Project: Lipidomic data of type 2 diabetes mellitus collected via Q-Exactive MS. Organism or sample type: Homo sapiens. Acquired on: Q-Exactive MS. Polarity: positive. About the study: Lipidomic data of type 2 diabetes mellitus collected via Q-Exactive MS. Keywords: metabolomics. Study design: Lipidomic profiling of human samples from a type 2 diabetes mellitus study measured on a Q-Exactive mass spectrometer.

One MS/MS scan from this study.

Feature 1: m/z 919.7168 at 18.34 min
67.0549	2	C5H7+
81.0705	5	C6H9+
92.0239	8
95.0860	5	C7H11+
109.1013	2	C8H13+
264.2680	6
584.4962	2
882.7855	3
883.7869	5
919.7131	100	C57H100KO6+ (precursor)
Result: Composition C57H100KO6+; not identified further. Another ion of the same compound would help confirm this.
